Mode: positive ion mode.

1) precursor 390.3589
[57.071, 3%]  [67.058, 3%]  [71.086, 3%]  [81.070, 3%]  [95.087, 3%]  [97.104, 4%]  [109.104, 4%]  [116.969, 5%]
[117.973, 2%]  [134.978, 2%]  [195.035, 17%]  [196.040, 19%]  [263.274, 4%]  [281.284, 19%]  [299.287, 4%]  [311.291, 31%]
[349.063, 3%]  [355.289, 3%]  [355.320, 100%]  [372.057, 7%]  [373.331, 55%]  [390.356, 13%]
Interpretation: Peaks explained: 373.331 C22H45O4+, 355.320 C22H43O3+, 281.284 C19H37O+, 263.274 C19H35+. C22H48NO4+; most likely C22H44O4 as [M+NH4]+. No structure assigned. Class: Glycerolipids. Elutes at 256 s.

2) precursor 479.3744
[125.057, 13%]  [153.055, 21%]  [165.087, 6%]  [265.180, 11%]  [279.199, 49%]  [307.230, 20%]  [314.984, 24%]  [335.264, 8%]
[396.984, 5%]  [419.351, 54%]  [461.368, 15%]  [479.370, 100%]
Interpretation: Ion formula probably C29H51O5+. This scan alone may not settle the call. Elutes at 257 s.

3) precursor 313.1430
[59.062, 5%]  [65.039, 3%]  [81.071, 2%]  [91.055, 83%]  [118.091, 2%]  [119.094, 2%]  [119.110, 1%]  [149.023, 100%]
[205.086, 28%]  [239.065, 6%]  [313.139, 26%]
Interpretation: Fragment formulas: 205.086 C12H13O3+, 149.023 C8H5O3+, 91.055 C7H7+. [M+H]+ of C19H20O4; probably Benzyl butyl phthalate, CCCCOC(=O)c1ccccc1C(=O)OCc1ccccc1 or a near isomer. Class: Benzene and substituted derivatives. Elutes at 259 s.
Candidates for C19H20O4 [M+H]+, with the chance of each: Benzyl butyl phthalate, CCCCOC(=O)c1ccccc1C(=O)OCc1ccccc1: 46% | something else: 54%

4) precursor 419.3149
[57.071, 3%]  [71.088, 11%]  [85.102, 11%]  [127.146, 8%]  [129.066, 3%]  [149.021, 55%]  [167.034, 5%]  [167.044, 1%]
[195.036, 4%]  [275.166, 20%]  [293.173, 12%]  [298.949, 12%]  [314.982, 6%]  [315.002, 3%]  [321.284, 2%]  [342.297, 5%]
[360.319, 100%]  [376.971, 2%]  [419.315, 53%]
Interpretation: The ion is C26H43O4+. This scan alone may not settle the call. Much of the strong signal is not assigned to this ion. Elutes at 275 s.

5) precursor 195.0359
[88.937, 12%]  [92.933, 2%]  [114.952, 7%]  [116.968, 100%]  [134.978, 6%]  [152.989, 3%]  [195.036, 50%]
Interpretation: Reads as inorganic or metal-containing ion. Elutes at 269 s.

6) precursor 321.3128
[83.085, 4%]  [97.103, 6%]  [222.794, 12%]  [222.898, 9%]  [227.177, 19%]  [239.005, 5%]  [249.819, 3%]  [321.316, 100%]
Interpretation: Ion formula probably C22H41O+. This scan alone may not settle the call. Elutes at 284 s.

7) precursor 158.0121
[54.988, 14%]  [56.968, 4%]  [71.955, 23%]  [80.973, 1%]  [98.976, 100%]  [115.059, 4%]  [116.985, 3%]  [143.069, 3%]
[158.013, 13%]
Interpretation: Reads as inorganic or metal-containing ion. Elutes at 269 s.

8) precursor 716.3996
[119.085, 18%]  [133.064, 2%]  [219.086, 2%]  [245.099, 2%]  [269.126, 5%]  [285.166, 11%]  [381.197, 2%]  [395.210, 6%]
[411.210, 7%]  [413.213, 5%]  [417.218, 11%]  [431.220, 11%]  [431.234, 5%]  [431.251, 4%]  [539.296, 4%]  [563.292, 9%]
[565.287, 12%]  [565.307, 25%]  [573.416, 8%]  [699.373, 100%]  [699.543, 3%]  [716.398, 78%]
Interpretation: Precursor loses NH3 to 699.373. Candidate ion formulas, none certain: C43H53F3N3O3+ (score 0.09, explains 97%). Elutes at 257 s.

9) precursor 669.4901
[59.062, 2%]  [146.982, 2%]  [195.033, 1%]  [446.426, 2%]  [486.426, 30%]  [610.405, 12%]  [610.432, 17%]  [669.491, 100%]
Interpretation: Ion formula probably C35H71N2NaO6P+. This scan alone may not settle the call. Elutes at 270 s.

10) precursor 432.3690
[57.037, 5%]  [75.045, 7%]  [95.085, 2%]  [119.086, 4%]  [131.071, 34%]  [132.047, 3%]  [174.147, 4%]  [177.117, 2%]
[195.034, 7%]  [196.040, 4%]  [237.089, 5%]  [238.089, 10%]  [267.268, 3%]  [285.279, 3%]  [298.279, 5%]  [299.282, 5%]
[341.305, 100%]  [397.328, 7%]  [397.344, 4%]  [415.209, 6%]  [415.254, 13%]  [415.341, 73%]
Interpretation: Precursor loses C3H9NO2 to 341.305. Assigned ions: 415.341 C24H47O5+, 341.305 C21H41O3+, 131.071 C6H11O3+, 75.045 C3H7O2+. Ion formula probably C24H50NO5+. Elutes at 255 s.

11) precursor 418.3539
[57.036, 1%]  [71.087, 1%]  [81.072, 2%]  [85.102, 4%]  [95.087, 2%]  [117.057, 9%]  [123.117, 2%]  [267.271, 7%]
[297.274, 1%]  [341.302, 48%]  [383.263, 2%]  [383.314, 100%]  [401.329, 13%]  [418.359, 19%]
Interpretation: Precursor loses NH3 to 401.329. Fragment formulas: 401.329 C23H45O5+, 383.314 C23H43O4+. C23H48NO5+; most likely C23H44O5 as [M+NH4]+. No structure assigned. Class: Glycerolipids. Elutes at 256 s.

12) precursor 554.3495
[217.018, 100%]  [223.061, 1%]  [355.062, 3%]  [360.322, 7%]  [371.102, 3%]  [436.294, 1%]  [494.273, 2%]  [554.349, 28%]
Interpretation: Candidate ion formulas, none certain: C30H52NO6S+ (score 0.11, explains 76%). Elutes at 277 s.

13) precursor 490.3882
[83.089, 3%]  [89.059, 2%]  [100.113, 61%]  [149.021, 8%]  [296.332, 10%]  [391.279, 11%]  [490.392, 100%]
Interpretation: Peaks explained: 296.332 C20H42N+, 100.113 C6H14N+. C30H52NO4+; most likely C30H51NO4 as [M+H]+. No structure assigned. Elutes at 252 s.

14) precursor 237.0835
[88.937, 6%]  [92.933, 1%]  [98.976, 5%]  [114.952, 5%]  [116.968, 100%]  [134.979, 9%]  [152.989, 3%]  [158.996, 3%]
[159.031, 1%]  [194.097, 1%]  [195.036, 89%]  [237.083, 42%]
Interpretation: Probably not a sample metabolite as such: calcium adduct ion, CaC8H21O3S+. Elutes at 267 s.

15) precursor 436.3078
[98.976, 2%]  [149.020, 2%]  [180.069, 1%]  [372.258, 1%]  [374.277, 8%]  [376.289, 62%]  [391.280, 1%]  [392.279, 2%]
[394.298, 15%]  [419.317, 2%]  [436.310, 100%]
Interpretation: Precursor loses C2H2O to 394.298, C2H4O2 to 376.289. Elutes at 277 s.

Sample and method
Organism or sample type: Homo sapiens
Material: fasted plasma
Method: positive mode QTOF
Clinical group: bipolar disorder (type I)
Data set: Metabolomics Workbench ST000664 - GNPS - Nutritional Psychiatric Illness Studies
